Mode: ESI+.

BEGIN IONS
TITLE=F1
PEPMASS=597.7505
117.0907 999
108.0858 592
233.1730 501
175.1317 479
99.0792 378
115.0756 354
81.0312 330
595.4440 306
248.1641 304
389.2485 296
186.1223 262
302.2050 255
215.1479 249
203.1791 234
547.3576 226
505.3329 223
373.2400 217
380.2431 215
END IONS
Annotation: Fragments with one fitting formula: 117.0907 C6H13O2+, 115.0756 C6H11O2+. RT 8.7 min.

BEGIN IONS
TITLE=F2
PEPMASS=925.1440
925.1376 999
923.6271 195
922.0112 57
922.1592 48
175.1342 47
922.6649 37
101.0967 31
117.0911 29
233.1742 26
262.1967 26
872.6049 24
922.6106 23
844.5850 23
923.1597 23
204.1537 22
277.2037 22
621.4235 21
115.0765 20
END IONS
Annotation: Fragments with one fitting formula: 117.0911 C6H13O2+. RT 8.8 min.

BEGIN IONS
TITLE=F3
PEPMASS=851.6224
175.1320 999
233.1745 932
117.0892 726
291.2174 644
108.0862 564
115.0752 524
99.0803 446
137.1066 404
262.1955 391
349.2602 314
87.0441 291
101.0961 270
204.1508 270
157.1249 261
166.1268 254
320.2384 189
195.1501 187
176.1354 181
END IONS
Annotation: Fragments with one fitting formula: 137.1066 C8H13N2+, 115.0752 C6H11O2+, 101.0961 C6H13O+, 99.0803 C6H11O+, 87.0441 C4H7O2+. RT 8.8 min.

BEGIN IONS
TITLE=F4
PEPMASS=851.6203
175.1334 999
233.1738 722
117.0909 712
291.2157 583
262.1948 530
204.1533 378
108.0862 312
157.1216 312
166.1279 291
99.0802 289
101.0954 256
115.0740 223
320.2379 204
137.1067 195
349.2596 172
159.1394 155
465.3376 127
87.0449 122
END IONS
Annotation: Fragments with one fitting formula: 137.1067 C8H13N2+, 117.0909 C6H13O2+, 99.0802 C6H11O+. RT 8.8 min.

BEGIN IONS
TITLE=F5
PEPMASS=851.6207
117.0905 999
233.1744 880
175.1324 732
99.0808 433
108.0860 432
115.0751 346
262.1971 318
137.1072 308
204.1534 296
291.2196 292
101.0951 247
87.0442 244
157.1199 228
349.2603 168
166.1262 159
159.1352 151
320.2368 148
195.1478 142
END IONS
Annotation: Fragments with one fitting formula: 137.1072 C8H13N2+, 115.0751 C6H11O2+, 99.0808 C6H11O+, 87.0442 C4H7O2+. RT 8.8 min.

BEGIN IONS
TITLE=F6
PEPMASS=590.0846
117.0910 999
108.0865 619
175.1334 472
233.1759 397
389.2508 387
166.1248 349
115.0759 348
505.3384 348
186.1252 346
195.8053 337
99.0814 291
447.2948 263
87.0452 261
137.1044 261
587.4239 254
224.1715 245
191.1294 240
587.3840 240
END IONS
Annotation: Fragments with one fitting formula: 117.0910 C6H13O2+, 115.0759 C6H11O2+. RT 8.7 min.

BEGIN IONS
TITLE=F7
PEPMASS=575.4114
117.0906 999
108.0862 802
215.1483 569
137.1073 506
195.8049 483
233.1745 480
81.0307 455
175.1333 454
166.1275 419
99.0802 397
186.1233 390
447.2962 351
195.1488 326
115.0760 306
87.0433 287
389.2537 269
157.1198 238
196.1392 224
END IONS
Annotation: Fragments with one fitting formula: 137.1073 C8H13N2+, 117.0906 C6H13O2+, 99.0802 C6H11O+, 87.0433 C4H7O2+. RT 8.8 min.

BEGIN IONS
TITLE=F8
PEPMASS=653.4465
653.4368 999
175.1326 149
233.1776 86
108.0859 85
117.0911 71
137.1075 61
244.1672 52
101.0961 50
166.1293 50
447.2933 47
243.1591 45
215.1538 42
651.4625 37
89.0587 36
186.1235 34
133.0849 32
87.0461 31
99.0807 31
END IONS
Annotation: Fragments with one fitting formula: 137.1075 C8H13N2+, 117.0911 C6H13O2+, 101.0961 C6H13O+, 99.0807 C6H11O+. RT 8.8 min.

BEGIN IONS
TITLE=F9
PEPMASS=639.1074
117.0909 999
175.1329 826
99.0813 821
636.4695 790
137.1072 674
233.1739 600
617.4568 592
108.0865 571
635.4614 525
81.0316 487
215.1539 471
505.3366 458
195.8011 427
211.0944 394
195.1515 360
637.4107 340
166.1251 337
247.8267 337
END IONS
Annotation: Fragments with one fitting formula: 137.1072 C8H13N2+, 117.0909 C6H13O2+. RT 8.8 min.

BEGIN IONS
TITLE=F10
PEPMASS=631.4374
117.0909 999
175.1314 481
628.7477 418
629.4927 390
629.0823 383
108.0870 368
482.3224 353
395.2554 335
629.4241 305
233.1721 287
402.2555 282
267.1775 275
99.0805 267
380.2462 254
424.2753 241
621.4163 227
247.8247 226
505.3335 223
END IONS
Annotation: Fragments with one fitting formula: 117.0909 C6H13O2+, 99.0805 C6H11O+. RT 8.9 min.

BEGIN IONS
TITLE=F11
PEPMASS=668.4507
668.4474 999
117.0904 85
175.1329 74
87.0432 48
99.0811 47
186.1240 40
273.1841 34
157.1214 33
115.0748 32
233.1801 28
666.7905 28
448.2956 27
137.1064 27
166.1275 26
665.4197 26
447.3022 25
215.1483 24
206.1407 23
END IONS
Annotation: Fragments with one fitting formula: 137.1064 C8H13N2+, 87.0432 C4H7O2+. RT 8.8 min.

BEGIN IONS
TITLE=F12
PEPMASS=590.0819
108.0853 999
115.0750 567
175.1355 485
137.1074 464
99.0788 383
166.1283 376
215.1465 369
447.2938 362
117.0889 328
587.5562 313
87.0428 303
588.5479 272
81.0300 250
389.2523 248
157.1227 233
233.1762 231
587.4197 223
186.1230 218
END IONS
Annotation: Fragments with one fitting formula: 157.1227 C9H17O2+, 137.1074 C8H13N2+, 115.0750 C6H11O2+. RT 8.7 min.

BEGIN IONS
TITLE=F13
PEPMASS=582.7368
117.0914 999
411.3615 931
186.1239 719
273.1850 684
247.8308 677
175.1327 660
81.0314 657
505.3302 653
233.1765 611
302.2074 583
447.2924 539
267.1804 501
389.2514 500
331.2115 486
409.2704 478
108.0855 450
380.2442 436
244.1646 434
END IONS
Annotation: Fragments with one fitting formula: 117.0914 C6H13O2+. RT 8.8 min.

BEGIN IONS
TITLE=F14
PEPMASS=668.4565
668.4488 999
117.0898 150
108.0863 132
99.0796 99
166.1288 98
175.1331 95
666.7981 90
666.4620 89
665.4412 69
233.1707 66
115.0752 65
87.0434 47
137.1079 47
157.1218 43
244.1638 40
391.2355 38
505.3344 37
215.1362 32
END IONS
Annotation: Fragments with one fitting formula: 157.1218 C9H17O2+, 115.0752 C6H11O2+, 87.0434 C4H7O2+. RT 8.7 min.

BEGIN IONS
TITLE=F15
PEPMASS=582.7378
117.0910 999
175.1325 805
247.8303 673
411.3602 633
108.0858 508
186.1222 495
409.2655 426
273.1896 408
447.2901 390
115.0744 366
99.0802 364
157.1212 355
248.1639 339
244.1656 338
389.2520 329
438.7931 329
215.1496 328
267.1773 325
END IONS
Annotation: Fragments with one fitting formula: 117.0910 C6H13O2+, 99.0802 C6H11O+. RT 8.8 min.
